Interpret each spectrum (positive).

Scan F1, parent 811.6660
major (over 30%) | 184.0362 [C4H11NO5P+]
moderate (5 to 30%) | 752.4971 793.6007
minor (up to 5%) | 751.5066
Identity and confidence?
Ion C47H92N2O6P+, likely [M+H]+ of C47H91N2O6P; structure open. A better scan would help confirm this. Estimated probability 0.76. RT 22.1 min.

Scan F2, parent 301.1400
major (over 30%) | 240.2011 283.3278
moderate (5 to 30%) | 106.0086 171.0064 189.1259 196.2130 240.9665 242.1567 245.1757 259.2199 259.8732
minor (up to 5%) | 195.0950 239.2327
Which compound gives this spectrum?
Ion formula C16H22NaO4+; adduct and structure open. This ion alone may not settle the call. RT 22.2 min.

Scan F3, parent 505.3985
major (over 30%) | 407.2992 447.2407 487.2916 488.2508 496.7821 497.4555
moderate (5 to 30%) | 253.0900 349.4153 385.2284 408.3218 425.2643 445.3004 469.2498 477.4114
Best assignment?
Tentative composition C30H53N2O4+. A better scan would help confirm this. RT 22.2 min.

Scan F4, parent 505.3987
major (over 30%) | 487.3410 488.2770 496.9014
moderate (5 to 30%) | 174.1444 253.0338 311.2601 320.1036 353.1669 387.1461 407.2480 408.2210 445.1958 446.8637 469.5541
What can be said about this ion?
Tentative composition C30H53N2O4+. A better scan would help confirm this. Some main peaks are unassigned, so the spectrum may be mixed. RT 22.4 min.

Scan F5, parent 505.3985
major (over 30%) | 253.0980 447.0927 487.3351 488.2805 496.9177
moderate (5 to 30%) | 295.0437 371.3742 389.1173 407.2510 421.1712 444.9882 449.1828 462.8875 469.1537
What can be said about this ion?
Tentative composition C30H53N2O4+. A better scan would help confirm this. Some main peaks are unassigned, so the spectrum may be mixed. RT 22.5 min.

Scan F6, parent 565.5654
major (over 30%) | 282.2793 [C18H36NO+] 299.3060 [C18H39N2O+] 310.3103 [C20H40NO+] 327.3371 [C20H43N2O+]
moderate (5 to 30%) | 281.2956 [C18H37N2+] 283.2824 300.3094 309.3268 [C20H41N2+] 311.3140 328.3405
minor (up to 5%) | 565.5675 [C36H73N2O2+ precursor]
Identity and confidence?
Likely N-[2-(hexadecanoylamino)ethyl]octadecanamide, CCCCCCCCCCCCCCCCCC(=O)NCCNC(=O)CCCCCCCCCCCCCCC or a close isomer (C36H72N2O2, [M+H]+). Estimated probability 0.73. RT 22.7 min.
Candidates for C36H72N2O2 [M+H]+, with the chance of each: N-[2-(hexadecanoylamino)ethyl]octadecanamide, CCCCCCCCCCCCCCCCCC(=O)NCCNC(=O)CCCCCCCCCCCCCCC, p=0.73; other, p=0.27

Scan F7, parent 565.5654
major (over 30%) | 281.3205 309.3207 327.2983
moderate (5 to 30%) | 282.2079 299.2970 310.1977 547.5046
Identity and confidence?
Ion formula C36H73N2O2+; adduct and structure open. A better scan would help confirm this. RT 22.7 min.

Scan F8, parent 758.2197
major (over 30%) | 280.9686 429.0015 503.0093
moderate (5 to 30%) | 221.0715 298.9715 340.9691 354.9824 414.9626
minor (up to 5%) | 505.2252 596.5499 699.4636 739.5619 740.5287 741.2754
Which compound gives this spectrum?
Reads as siloxane background ion. A better scan would help confirm this. Estimated probability 0.93. RT 22.8 min.

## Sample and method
MS platform: LTQ Velos ETD
Method: lipidomics LC-MS/MS positive mode
Run type: pooled QC
Study: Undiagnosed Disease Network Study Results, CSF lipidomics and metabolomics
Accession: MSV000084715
